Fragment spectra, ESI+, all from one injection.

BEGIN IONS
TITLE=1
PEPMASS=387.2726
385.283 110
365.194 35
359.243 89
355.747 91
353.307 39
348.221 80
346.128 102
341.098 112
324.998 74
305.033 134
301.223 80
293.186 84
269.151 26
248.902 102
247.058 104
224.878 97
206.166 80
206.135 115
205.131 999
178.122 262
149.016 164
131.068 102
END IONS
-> Composition C20H36N4NaO2+; not identified further. This scan alone may not settle the call. tR 202 s.
Annotated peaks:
178.122: C11H16NO+
205.131: C10H18N2NaO+
301.223: C17H30N2NaO+ (C3H6N2O lost)
359.243: C18H32N4NaO2+ (C2H4 lost)

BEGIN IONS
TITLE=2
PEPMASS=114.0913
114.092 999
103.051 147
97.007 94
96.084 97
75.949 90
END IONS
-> Composition C6H12NO+; not identified further. tR 271 s.

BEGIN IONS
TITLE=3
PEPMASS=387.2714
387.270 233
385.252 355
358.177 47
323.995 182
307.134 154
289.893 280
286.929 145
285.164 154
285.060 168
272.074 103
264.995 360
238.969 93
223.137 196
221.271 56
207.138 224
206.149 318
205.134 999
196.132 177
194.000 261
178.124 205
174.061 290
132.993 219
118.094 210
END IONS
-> Composition C20H36N4NaO2+; not identified further. This scan alone may not settle the call. Much of the strong signal is not assigned to this ion. tR 206 s.

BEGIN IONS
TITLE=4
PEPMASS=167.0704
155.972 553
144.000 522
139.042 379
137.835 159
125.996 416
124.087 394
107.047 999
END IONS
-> Ion formula probably C9H11O3+. Much of the strong signal is not assigned to this ion. tR 272 s.

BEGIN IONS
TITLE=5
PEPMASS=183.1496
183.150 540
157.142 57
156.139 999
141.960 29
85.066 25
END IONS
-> C10H19N2O+; most likely C10H18N2O as [M+H]+. No structure assigned. This scan alone may not settle the call. tR 204 s.
Annotated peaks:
156.139: C9H18NO+ (HCN lost)
183.150: C10H19N2O+ precursor

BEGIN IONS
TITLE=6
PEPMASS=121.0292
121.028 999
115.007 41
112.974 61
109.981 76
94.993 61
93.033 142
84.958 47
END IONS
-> Ion formula probably C7H5O2+. Another ion of the same compound would help confirm this. tR 227 s.

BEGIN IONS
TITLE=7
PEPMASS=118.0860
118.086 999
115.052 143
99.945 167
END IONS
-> Ion formula probably C5H12NO2+. This scan alone may not settle the call. tR 232 s.

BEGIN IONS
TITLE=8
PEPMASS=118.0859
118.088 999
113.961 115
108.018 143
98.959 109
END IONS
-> Ion formula probably C5H12NO2+. tR 223 s.

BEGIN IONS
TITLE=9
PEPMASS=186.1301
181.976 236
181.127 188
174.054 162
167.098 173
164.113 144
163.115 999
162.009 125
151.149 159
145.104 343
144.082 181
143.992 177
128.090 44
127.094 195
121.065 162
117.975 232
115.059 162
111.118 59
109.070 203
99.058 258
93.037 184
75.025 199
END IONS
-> Neutral losses: C3H6 to 144.082. tR 232 s.

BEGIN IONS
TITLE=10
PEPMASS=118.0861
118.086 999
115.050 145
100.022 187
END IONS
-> Composition C5H12NO2+; not identified further. This scan alone may not settle the call. tR 216 s.

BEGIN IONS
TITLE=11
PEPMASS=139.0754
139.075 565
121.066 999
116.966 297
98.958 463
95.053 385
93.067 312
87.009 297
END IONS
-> Composition C8H11O2+; not identified further. This scan alone may not settle the call. tR 211 s.

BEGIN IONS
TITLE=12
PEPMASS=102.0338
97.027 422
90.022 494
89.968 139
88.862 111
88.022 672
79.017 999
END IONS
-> Ion formula probably C7H4N+. Another ion of the same compound would help confirm this. Much of the strong signal is not assigned to this ion. tR 238 s.

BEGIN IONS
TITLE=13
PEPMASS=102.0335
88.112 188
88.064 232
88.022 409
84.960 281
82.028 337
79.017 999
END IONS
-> Ion formula probably C7H4N+. Another ion of the same compound would help confirm this. Much of the strong signal is not assigned to this ion. tR 230 s.

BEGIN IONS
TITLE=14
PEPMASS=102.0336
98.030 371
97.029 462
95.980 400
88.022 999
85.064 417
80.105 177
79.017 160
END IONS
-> Ion formula probably C7H4N+. Another ion of the same compound would help confirm this. Much of the strong signal is not assigned to this ion. tR 223 s.

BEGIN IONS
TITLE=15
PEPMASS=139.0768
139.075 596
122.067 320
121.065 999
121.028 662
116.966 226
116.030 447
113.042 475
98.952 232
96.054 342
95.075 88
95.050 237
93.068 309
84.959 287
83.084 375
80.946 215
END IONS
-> Composition C8H11O2+; not identified further. This scan alone may not settle the call. Much of the strong signal is not assigned to this ion. tR 207 s.

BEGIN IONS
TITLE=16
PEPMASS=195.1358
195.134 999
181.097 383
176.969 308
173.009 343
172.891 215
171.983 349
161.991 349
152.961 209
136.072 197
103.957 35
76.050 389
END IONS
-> Ion formula probably C10H20NaO2+. Another ion of the same compound would help confirm this. tR 235 s.

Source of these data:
Study organism: Homo sapiens
Instrument: maXis
Method: UPLC-Q-TOF maXis positive mode
Material: personal beauty product
Project: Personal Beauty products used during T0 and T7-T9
